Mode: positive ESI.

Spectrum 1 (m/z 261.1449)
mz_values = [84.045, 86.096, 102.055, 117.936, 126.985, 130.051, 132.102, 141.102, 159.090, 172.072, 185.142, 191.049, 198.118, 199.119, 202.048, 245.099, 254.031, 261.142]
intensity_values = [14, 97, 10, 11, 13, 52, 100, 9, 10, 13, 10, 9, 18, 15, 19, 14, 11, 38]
ann = ["C4H6NO+", "C5H12N+", "C4H8NO2+", "", "", "C5H8NO3+", "C6H14NO2+", "C7H13N2O+", "", "", "", "", "", "", "", "", "", "C11H21N2O5+ (precursor)"]
Result: [M+H]+ of C11H20N2O5; a weak lead is gamma-Glutamylleucine, CC(C)CC(NC(=O)CCC(N)C(=O)O)C(=O)O or something close to it. Class: Carboxylic acids and derivatives. Retention 2.1 min.
Candidates for C11H20N2O5 [M+H]+, with the chance of each: gamma-Glutamylleucine, CC(C)CC(NC(=O)CCC(N)C(=O)O)C(=O)O (34%) | gamma-Glu-Ile, CCC(C)C(NC(=O)CCC(N)C(=O)O)C(=O)O (23%) | Glu-Leu, CC(C)CC(NC(=O)C(N)CCC(=O)O)C(=O)O (6%) | none of these (37%)

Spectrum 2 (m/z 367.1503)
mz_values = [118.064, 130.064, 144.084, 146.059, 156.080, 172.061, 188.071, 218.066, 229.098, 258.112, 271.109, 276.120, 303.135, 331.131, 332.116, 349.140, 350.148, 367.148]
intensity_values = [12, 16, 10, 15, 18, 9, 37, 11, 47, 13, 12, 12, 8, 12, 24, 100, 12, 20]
ann = ["C8H8N+", "", "", "C9H8NO+", "C11H10N+", "C7H10NO4+", "C11H10NO2+", "C8H12NO6+", "C13H13N2O2+", "C15H16NO3+", "", "", "C16H19N2O4+ (loss of CH2O2 + H2O)", "", "", "C17H21N2O6+ (loss of H2O)", "C17H22N2O6+•", "C17H23N2O7+ (precursor)"]
Result: [M+H]+ of C17H22N2O7; probably 1-beta-D-Glucopyranosyl-L-tryptophan, NC(Cc1cn(C2OC(CO)C(O)C(O)C2O)c2ccccc12)C(=O)O or a near isomer. Retention 2.1 min.
Candidates for C17H22N2O7 [M+H]+, with the chance of each: 1-beta-D-Glucopyranosyl-L-tryptophan, NC(Cc1cn(C2OC(CO)C(O)C(O)C2O)c2ccccc12)C(=O)O (19%) | Tryptophan 2-C-mannoside, NC(Cc1c(C2OC(CO)C(O)C(O)C2O)[nH]c2ccccc12)C(=O)O (11%) | none of these (70%)

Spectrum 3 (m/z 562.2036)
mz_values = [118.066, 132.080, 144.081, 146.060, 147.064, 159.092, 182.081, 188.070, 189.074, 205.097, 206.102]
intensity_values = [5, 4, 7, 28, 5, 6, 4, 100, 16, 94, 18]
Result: Small ions: 159.092 C10H11N2+, 146.060 C9H8NO+, 144.081 C10H10N+. Retention 2.0 min.

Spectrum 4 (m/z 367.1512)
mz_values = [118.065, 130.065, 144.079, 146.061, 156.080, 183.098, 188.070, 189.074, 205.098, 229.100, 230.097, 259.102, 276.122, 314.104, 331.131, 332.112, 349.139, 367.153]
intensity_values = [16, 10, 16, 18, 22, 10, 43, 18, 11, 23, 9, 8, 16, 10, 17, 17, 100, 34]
ann = ["C8H8N+", "C9H8N+", "", "C9H8NO+", "", "C5H15N2O5+", "C11H10NO2+", "", "C11H13N2O2+", "", "", "", "", "", "", "C17H18NO6+ (loss of H2O + NH3)", "C17H21N2O6+ (loss of H2O)", "C17H23N2O7+ (precursor)"]
Result: [M+H]+ of C17H22N2O7; a weak lead is 1-beta-D-Glucopyranosyl-L-tryptophan, NC(Cc1cn(C2OC(CO)C(O)C(O)C2O)c2ccccc12)C(=O)O or something close to it. This scan alone may not settle the call. Retention 2.0 min.
Candidates for C17H22N2O7 [M+H]+, with the chance of each: 1-beta-D-Glucopyranosyl-L-tryptophan, NC(Cc1cn(C2OC(CO)C(O)C(O)C2O)c2ccccc12)C(=O)O (36%) | O=C(O)C(Cc1c[nH]c2ccccc12)NCC(=O)C(O)C(O)C(O)CO (5%) | N-(1-Deoxy-1-fructosyl)tryptophan, O=C(O)C(Cc1c[nH]c2ccccc12)NCC1(O)OC(CO)C(O)C1O (4%) | none of these (55%)

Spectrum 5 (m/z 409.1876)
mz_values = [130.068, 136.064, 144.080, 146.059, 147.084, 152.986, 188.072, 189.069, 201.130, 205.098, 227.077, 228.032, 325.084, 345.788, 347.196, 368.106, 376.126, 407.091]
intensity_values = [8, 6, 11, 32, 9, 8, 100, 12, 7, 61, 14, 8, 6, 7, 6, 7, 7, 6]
ann = ["", "", "C10H10N+", "C7H6N4+•", "", "", "", "", "", "C11H13N2O2+", "C8H11N4O4+", "", "", "", "", "", "", ""]
Result: Ion formula C22H25N4O4+; adduct and structure open. Retention 2.1 min.

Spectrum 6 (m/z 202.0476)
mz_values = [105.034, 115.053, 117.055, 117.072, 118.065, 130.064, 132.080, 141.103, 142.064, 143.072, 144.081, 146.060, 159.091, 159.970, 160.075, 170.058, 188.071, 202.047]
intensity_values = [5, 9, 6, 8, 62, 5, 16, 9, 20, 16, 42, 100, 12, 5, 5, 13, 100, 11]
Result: Ion formula C9H9NNaO3+; adduct and structure open. Another ion of the same compound would help confirm this. Retention 2.0 min.

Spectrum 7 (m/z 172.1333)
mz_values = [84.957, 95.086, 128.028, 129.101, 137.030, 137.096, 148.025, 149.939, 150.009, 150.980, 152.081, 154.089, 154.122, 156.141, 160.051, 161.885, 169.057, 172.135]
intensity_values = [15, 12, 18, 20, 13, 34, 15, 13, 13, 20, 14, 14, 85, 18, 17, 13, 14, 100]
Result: Precursor loses H2O to 154.122, H2O + NH3 to 137.096. Small ions: 95.086 C7H11+. Ranked ion formulas (unconfirmed): C9H18NO2+, score 0.23. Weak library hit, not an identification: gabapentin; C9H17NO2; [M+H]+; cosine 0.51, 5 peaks. Retention 1.9 min.

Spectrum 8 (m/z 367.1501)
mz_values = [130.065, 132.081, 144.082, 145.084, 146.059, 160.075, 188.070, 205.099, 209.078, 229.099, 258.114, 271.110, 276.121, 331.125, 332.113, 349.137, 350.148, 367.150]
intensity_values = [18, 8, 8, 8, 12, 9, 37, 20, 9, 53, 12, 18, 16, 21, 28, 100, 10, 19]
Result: Ion formula C17H23N2O7+; adduct and structure open. This scan alone may not settle the call. Retention 2.0 min.

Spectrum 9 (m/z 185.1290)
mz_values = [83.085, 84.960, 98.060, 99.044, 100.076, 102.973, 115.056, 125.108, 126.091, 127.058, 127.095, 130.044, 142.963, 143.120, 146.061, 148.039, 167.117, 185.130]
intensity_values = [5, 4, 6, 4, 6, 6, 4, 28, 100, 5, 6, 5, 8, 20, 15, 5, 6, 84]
ann = ["C6H11+", "", "C5H8NO+ (loss of C4H9NO)", "C5H7O2+ (loss of C4H10N2)", "C5H10NO+ (loss of C4H7NO)", "", "", "C7H13N2+ (loss of C2H4O2)", "C7H12NO+ (loss of C2H5NO)", "", "", "", "", "", "", "", "C9H15N2O+ (loss of H2O)", "C9H17N2O2+ (precursor)"]
Result: C9H17N2O2+; most likely C9H16N2O2 as [M+H]+. No structure assigned. This scan alone may not settle the call. Retention 2.1 min.
Candidates for C9H16N2O2 [M+H]+, with the chance of each: N-[3-(2-oxopyrrolidin-1-yl)propyl]acetamide, CC(=O)NCCCN1CCCC1=O (35%) | none of these (65%)

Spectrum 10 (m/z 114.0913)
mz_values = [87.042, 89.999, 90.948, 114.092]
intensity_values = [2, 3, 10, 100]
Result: Ion formula C6H12NO+; adduct and structure open. This scan alone may not settle the call. Retention 2.0 min.

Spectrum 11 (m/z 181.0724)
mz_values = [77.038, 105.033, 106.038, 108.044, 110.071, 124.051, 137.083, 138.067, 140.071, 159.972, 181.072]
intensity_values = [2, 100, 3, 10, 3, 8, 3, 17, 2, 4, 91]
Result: Ion formula C7H9N4O2+; adduct and structure open. Retention 2.0 min.

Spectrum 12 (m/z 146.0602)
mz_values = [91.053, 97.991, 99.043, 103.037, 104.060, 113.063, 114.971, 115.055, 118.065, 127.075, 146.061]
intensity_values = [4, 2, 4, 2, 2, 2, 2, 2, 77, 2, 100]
ann = ["", "", "", "", "", "", "", "", "C8H8N+ (loss of CO)", "", "C9H8NO+ (precursor)"]
Result: Ion formula C9H8NO+; adduct and structure open. This scan alone may not settle the call. Retention 2.0 min.

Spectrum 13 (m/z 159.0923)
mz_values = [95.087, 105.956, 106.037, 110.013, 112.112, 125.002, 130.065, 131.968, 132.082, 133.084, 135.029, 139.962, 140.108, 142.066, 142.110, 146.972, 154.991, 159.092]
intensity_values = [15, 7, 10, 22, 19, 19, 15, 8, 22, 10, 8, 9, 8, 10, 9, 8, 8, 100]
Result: Ion formula C10H11N2+; adduct and structure open. This scan alone may not settle the call. Retention 1.9 min.

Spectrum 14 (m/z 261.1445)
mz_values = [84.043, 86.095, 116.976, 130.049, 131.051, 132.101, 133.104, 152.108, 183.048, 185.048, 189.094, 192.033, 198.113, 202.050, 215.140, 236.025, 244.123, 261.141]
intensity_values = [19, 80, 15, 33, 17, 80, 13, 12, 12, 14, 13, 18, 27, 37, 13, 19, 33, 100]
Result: Precursor loses CH2O2 to 215.140, C5H7NO3 to 132.101. Retention 2.1 min.

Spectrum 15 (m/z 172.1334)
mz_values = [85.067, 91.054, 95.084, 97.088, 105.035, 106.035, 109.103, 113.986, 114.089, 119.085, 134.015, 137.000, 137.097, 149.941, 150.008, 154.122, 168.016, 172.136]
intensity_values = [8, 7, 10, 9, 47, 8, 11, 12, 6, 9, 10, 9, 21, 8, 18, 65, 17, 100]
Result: Precursor loses H2O to 154.122, H2O + NH3 to 137.097. Retention 2.1 min.

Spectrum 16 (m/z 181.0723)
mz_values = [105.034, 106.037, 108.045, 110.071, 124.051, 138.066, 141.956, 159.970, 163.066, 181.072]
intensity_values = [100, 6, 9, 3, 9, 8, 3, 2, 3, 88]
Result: Ion formula C7H9N4O2+; adduct and structure open. Retention 2.0 min.

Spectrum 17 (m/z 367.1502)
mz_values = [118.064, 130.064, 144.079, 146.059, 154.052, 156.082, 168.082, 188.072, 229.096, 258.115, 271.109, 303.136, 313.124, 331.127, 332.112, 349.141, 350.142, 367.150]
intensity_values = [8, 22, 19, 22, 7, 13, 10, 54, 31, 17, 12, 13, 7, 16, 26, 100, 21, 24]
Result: Ion formula C17H23N2O7+; adduct and structure open. Retention 2.1 min.

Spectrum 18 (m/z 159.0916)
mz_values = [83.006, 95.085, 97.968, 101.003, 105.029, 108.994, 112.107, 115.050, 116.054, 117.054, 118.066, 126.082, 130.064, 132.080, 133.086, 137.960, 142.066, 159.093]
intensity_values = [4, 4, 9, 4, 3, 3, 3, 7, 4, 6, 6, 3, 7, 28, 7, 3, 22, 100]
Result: C10H11N2+; most likely C10H10N2 as [M+H]+. No structure assigned. Retention 2.0 min.

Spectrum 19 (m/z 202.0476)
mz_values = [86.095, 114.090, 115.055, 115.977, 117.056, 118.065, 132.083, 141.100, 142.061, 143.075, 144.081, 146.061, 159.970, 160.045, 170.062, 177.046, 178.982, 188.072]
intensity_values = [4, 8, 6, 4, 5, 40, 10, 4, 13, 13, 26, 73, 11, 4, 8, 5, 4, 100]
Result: Best ion formula, uncertain: C9H9NNaO3+. Another ion of the same compound would help confirm this. Much of the strong signal is not assigned to this ion. Retention 1.9 min.

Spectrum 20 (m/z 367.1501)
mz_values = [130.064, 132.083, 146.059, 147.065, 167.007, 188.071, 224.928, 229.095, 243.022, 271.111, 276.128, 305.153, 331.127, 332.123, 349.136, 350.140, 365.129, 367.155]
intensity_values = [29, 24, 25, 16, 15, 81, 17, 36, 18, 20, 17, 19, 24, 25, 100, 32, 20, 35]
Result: Best ion formula, uncertain: C17H23N2O7+. Retention 1.9 min.

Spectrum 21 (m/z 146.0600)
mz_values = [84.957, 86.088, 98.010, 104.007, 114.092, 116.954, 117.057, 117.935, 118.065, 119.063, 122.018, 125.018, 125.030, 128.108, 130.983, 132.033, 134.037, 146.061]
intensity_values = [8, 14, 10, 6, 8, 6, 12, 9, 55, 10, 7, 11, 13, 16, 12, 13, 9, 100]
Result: Ion formula C9H8NO+; adduct and structure open. Retention 1.9 min.

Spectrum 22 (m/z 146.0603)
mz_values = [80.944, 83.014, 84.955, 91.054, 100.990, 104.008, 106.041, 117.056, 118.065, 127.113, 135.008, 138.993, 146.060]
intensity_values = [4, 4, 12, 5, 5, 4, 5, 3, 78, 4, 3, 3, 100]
ann = ["", "", "", "C7H7+ (loss of C2HNO)", "", "", "", "", "C8H8N+ (loss of CO)", "", "", "", "C9H8NO+ (precursor)"]
Result: Ion formula C9H8NO+; adduct and structure open. This scan alone may not settle the call. Retention 2.0 min.

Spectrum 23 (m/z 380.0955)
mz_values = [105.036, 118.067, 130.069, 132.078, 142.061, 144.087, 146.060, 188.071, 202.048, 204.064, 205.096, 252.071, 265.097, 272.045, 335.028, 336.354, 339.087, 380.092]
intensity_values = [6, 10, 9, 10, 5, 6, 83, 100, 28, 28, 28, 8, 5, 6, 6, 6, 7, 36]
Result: Precursor loses C6H8O6 to 204.064. Small ions: 142.061 C5H8N3O2+. Retention 2.0 min.

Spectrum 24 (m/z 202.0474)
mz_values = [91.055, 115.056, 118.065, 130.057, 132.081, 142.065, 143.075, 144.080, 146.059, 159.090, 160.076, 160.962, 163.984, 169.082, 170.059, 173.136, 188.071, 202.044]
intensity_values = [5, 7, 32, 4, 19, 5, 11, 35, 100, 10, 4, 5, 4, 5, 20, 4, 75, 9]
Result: Ion formula C9H9NNaO3+; adduct and structure open. Another ion of the same compound would help confirm this. Retention 2.0 min.

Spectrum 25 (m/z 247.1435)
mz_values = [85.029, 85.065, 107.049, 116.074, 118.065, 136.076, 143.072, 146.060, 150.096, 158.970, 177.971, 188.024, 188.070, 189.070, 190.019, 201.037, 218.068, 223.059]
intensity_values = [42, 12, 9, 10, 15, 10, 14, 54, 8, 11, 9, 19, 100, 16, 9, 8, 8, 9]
ann = ["C4H5O2+", "C5H9O+", "C7H7O+", "", "C8H8N+", "C8H10NO+", "C10H9N+•", "C9H8NO+", "", "", "", "", "C11H10NO2+ (loss of C3H9N)", "", "", "", "", ""]
Result: Ion formula C14H19N2O2+; adduct and structure open. This scan alone may not settle the call. Retention 2.1 min.

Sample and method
Organism or sample type: Homo sapiens
Instrument: maXis 4G
Preparation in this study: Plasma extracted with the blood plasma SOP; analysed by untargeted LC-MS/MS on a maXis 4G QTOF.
Clinical group: healthy
Material: blood plasma
Project: Nobel twin study blood plasma
